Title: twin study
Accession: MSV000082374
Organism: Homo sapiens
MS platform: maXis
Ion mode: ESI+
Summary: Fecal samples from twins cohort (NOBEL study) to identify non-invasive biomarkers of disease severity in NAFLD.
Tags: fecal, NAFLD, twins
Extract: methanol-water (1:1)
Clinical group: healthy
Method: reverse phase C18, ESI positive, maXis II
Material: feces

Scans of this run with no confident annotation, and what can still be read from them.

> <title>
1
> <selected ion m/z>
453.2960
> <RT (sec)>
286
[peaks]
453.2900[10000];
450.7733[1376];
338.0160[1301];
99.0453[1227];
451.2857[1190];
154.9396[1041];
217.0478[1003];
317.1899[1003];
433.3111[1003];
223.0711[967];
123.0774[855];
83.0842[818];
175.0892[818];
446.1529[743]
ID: Tentative composition C22H42N2NaO6+. Another ion of the same compound would help confirm this.

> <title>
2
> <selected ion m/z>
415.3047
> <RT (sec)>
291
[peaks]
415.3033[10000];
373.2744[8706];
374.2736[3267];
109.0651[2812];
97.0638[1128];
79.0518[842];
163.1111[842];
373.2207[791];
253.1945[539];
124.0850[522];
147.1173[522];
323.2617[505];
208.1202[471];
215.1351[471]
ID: Fragments with one fitting formula: 147.1173 C11H15+, 109.0651 C7H9O+. No confident formula. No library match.

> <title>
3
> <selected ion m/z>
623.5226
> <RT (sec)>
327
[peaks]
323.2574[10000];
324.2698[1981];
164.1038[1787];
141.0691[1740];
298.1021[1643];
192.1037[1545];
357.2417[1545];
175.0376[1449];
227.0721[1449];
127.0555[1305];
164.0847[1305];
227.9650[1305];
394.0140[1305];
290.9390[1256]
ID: Ion formula C36H72NaO6+; adduct and structure open. A better scan would help confirm this.

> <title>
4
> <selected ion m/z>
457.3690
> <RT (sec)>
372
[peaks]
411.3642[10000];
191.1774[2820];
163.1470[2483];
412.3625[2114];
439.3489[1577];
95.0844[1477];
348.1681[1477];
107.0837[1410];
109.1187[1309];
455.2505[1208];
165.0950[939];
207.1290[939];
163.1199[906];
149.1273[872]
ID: Ion formula C30H49O3+; adduct and structure open.

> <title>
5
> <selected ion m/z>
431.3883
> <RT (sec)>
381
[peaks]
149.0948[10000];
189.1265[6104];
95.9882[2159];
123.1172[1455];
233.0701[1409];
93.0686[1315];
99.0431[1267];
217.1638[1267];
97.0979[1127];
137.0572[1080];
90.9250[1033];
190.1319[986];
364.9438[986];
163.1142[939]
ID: Tentative composition C29H51O2+.
Peak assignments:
93.0686 = C7H9+
99.0431 = C5H7O2+
123.1172 = C9H15+
149.0948 = C10H13O+
189.1265 = C13H17O+

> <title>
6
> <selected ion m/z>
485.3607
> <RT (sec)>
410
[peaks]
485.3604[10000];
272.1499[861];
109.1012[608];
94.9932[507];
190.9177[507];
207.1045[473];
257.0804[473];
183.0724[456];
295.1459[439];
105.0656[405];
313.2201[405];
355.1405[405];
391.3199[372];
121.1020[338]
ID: Tentative composition C29H50NaO4+. A better scan would help confirm this.

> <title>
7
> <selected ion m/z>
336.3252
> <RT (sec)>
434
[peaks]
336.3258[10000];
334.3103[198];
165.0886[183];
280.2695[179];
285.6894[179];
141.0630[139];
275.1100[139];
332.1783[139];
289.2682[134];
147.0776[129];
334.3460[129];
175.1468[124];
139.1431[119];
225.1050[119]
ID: Tentative composition C22H42NO+. A better scan would help confirm this.

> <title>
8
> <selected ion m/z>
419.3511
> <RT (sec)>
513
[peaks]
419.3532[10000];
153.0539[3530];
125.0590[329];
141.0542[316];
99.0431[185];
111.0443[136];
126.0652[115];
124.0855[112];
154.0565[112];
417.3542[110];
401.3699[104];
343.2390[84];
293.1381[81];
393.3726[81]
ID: Tentative composition C27H47O3+. A better scan would help confirm this.
Peak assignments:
99.0431 = C5H7O2+
125.0590 = C7H9O2+
141.0542 = C7H9O3+
153.0539 = C8H9O3+
419.3532 = precursor

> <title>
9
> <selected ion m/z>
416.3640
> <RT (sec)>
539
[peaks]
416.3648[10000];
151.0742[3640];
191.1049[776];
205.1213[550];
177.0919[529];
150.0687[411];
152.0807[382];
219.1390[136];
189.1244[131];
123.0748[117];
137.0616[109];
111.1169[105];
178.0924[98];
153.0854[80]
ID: Fragments with one fitting formula: 152.0807 C7H10N3O+. Candidate ion formulas, none certain: C26H46N3O+, score 0.09. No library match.

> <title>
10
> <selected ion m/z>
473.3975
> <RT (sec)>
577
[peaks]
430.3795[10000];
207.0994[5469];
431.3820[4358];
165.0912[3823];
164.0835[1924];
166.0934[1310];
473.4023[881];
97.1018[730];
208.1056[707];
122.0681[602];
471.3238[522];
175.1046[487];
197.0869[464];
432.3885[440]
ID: Fragments with one fitting formula: 165.0912 C10H13O2+, 97.1018 C7H13+. No confident formula. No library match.
